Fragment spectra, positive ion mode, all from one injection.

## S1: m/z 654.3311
- Vs (above 50% of base peak): 581.2427 [C29H43O8P2+ (loss of C4H11N)]
- S (15-50%): 369.1837 [C19H30O5P+],525.1797 [C25H35O8P2+],598.2695 [C29H46NO8P2+ (loss of C4H8)],637.3059 [C33H51O8P2+ (loss of NH3)],654.3343 [C33H54NO8P2+ (precursor)]
- M (4-15%): 184.0729 [C5H15NO4P+],393.0845 [C15H23O8P2+],469.1093
- W (below 4%): 181.0260,313.1202,337.0260,542.2089
Call: Tentative composition C33H54NO8P2+. (p = 0.58). Elutes at 471 s.

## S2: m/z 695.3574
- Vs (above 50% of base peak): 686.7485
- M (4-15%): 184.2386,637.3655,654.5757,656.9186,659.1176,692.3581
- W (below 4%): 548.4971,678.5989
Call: Tentative composition C35H57N2O8P2+. Another ion of the same compound would help confirm this. Some main peaks are unassigned, so the spectrum may be mixed. Elutes at 472 s.

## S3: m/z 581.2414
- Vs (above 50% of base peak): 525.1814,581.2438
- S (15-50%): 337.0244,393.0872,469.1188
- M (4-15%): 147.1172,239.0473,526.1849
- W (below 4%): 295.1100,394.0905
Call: Precursor loses C4H8 to 525.1814. Low-mass fragments fit 147.1172 C11H15+. Elutes at 473 s.

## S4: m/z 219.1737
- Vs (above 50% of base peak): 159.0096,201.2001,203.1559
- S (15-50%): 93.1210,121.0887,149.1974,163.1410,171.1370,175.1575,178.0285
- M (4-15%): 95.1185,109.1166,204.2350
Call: Tentative composition C15H23O+. This scan alone may not settle the call. Some main peaks are unassigned, so the spectrum may be mixed. Elutes at 501 s.

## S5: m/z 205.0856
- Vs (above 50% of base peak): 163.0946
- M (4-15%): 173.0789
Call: Tentative composition C12H13O3+. This scan alone may not settle the call. Some main peaks are unassigned, so the spectrum may be mixed. Elutes at 502 s.

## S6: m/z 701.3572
- Vs (above 50% of base peak): 401.2092 [C20H34O6P+]
- S (15-50%): 189.0314 [C7H10O4P+],241.0631 [C11H14O4P+],245.0941 [C11H18O4P+],402.2127
- W (below 4%): 246.0973,301.1568
Call: Tentative composition C35H59O10P2+. (p = 0.75). Elutes at 504 s.

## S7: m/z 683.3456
- Vs (above 50% of base peak): 369.1828 [C19H30O5P+],627.2855 [C31H49O9P2+ (loss of C4H8)]
- S (15-50%): 181.0262 [C5H10O5P+],313.1201 [C15H22O5P+],543.1912 [C25H37O9P2+],571.2230 [C27H41O9P2+],599.2537 [C29H45O9P2+ (loss of C6H12)],683.3480 [C35H57O9P2+ (precursor)]
- M (4-15%): 259.1096 [C12H20O4P+],283.1096 [C14H20O4P+],353.1881 [C19H30O4P+],383.1983 [C20H32O5P+],655.3163 [C33H53O9P2+ (loss of C2H4)]
- W (below 4%): 487.1292
Call: Tentative composition C35H57O9P2+. Another ion of the same compound would help confirm this. (p = 0.73). Elutes at 514 s.

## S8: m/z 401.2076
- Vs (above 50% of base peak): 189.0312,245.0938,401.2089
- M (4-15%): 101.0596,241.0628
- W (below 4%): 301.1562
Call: Candidate ion formulas, none certain: C20H34O6P+ (100% of fragment height); C25H30NaO3+ (100% of fragment height). Under C20H34O6P+: fragments: 245.0938 C11H18O4P+, 241.0628 C11H14O4P+, 189.0312 C7H10O4P+, 101.0596 C5H9O2+. Elutes at 518 s.

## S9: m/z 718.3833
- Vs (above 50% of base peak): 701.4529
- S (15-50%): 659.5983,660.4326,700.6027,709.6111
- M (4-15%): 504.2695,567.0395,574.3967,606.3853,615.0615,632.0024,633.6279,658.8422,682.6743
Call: Tentative composition C35H62NO10P2+. Another ion of the same compound would help confirm this. Some main peaks are unassigned, so the spectrum may be mixed. Elutes at 520 s.

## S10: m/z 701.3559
- Vs (above 50% of base peak): 227.0682 [C7H16O6P+],363.1723 [C20H28O4P+],401.2090 [C20H34O6P+],575.3503 [C33H52O6P+]
- S (15-50%): 127.0155 [C2H8O4P+],197.0576 [C6H14O5P+],241.0626 [C11H14O4P+],245.0939 [C11H18O4P+]
- M (4-15%): 179.0469 [C6H12O4P+],189.0312 [C7H10O4P+],307.1096 [C16H20O4P+],359.1412 [C20H24O4P+],419.2348 [C24H36O4P+],519.2875 [C29H44O6P+]
Call: Tentative composition C35H59O10P2+. (p = 0.56). Elutes at 533 s.

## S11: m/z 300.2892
- Vs (above 50% of base peak): 283.2633 [C18H35O2+ (loss of NH3)],300.2893 [C18H38NO2+ (precursor)]
- S (15-50%): 282.2794 [C18H36NO+ (loss of H2O)]
- M (4-15%): 95.0853 [C7H11+],109.1012 [C8H13+],123.1167 [C9H15+],239.2367 [C16H31O+ (loss of C2H7NO)]
- W (below 4%): 97.1010
Call: Likely Palmitoylethanolamide, CCCCCCCCCCCCCCCC(=O)NCCO or a close isomer (C18H37NO2, [M+H]+). Likely class: Organonitrogen compounds. (p = 0.75). Elutes at 538 s.
Ranked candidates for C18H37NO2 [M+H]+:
Palmitoylethanolamide, CCCCCCCCCCCCCCCC(=O)NCCO, p=75%
2-aminoethyl hexadecanoate, CCCCCCCCCCCCCCCC(=O)OCCN, p=4%
other, p=21%

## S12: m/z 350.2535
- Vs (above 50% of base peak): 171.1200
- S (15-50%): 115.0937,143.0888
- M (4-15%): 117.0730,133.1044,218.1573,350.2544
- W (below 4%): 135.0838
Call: Candidate ion formulas, none certain: C18H40NOS2+ (82% of fragment height). Elutes at 547 s.

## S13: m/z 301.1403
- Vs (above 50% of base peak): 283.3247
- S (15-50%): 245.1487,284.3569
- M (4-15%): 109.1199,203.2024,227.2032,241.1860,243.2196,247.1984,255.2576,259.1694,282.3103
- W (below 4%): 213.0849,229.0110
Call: The ion is C16H22NaO4+. Another ion of the same compound would help confirm this. Elutes at 550 s.

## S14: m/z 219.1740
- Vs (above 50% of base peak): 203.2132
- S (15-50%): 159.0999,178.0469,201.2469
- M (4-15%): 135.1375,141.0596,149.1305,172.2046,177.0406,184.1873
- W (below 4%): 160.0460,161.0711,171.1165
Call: Tentative composition C15H23O+. This scan alone may not settle the call. Some main peaks are unassigned, so the spectrum may be mixed. Elutes at 553 s.

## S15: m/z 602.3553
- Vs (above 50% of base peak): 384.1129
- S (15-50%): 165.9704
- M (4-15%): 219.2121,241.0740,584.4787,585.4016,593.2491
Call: The ion is C34H49N3NaO5+. This scan alone may not settle the call. Elutes at 557 s.

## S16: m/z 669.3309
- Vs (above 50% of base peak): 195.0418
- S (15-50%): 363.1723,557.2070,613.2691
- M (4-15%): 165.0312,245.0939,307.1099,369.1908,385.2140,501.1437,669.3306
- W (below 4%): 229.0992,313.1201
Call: Precursor loses C4H8 to 613.2691. Candidate ion formulas, none certain: C34H55O9P2+ (100% of fragment height). Elutes at 562 s.

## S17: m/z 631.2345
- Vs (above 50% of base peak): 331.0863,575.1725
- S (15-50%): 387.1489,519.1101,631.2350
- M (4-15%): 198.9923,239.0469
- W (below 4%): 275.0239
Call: Precursor loses C4H8 to 575.1725. Candidate ion formulas, none certain: C36H41O6P2+ (97% of fragment height). Elutes at 564 s.

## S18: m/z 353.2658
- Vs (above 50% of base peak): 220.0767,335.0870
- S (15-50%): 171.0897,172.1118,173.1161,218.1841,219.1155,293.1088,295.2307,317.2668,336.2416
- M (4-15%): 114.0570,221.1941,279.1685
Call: Tentative composition C19H38NaO4+. Another ion of the same compound would help confirm this. Elutes at 576 s.

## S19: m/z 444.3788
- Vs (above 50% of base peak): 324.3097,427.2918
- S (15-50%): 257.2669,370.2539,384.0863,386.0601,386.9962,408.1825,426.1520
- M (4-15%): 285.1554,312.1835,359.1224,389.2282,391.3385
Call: Tentative composition C24H50N3O4+. This scan alone may not settle the call. Elutes at 582 s.

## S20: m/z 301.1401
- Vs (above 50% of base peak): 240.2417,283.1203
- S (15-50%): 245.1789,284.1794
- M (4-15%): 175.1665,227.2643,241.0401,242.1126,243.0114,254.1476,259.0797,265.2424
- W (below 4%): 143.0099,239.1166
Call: Tentative composition C16H22NaO4+. This scan alone may not settle the call. Elutes at 583 s.

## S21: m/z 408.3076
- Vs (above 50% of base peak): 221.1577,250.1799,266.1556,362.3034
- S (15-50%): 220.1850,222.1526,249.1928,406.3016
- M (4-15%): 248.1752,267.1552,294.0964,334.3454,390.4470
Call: Tentative composition C22H43NNaO4+. Another ion of the same compound would help confirm this. Some main peaks are unassigned, so the spectrum may be mixed. Elutes at 586 s.

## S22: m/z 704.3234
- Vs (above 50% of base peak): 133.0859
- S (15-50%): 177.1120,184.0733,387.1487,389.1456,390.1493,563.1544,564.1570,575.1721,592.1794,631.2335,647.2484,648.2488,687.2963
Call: Precursor loses NH3 to 687.2963. Low-mass fragments fit 133.0859 C6H13O3+. Candidate ion formulas, none certain: C34H51NNaO13+ (60% of fragment height). Elutes at 596 s.

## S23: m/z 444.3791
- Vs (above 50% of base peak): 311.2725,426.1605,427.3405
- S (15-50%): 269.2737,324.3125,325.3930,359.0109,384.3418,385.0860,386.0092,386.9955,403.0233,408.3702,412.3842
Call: Reads as siloxane background ion. This scan alone may not settle the call. (p = 0.93). Elutes at 615 s.

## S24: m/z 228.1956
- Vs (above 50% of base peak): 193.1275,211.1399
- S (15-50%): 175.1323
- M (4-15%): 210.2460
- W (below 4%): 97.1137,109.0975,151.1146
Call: Tentative composition C13H26NO2+. This scan alone may not settle the call. Some main peaks are unassigned, so the spectrum may be mixed. Elutes at 618 s.

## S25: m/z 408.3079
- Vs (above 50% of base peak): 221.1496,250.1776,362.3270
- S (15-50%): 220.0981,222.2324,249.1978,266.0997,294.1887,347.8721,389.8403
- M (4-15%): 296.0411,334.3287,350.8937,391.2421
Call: Tentative composition C22H43NNaO4+. This scan alone may not settle the call. Elutes at 623 s.

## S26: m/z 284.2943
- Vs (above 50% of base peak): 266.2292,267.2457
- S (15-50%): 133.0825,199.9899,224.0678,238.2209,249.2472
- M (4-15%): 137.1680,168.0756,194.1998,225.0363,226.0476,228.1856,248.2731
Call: Tentative composition C18H38NO+. Elutes at 629 s.

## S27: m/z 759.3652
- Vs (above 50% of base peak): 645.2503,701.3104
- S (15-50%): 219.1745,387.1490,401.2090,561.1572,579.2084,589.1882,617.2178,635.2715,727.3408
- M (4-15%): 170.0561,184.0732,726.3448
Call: Precursor loses CH4O to 727.3408. Low-mass fragments fit 170.0561 C6H8N3O3+. Elutes at 633 s.

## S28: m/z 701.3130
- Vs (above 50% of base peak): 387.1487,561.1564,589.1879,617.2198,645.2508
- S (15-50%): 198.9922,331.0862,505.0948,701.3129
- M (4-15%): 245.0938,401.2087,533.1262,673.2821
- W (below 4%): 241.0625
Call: Precursor loses C4H8 to 645.2508. Candidate ion formulas, none certain: C41H47ClFN2O5+ (100% of fragment height); C35H50NaO13+ (93% of fragment height). If right, neutral C41H46ClFN2O5, [M+H]+. Under C41H47ClFN2O5+: main product ions: 673.2821 C39H43ClFN2O5+, 645.2508 C37H39ClFN2O5+, 617.2198 C35H35ClFN2O5+, 589.1879 C33H31ClFN2O5+, 561.1564 C31H27ClFN2O5+, 533.1262 C29H23ClFN2O5+, 505.0948 C27H19ClFN2O5+, 401.2087 C21H34ClO5+, 198.9922 C4H5ClFN2O4+. Elutes at 636 s.

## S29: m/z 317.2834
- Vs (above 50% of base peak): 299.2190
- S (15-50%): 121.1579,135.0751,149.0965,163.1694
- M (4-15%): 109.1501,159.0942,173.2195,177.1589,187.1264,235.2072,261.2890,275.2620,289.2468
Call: The ion is C22H37O+. This scan alone may not settle the call. Some main peaks are unassigned, so the spectrum may be mixed. Elutes at 638 s.

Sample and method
Organism: Homo sapiens
Mass spectrometer: LTQ Velos ETD
Sample metadata: material: cerebrospinal fluid; method: lipidomics LC-MS/MS positive mode; clinical group: reference population (no known metabolic disease)
Study: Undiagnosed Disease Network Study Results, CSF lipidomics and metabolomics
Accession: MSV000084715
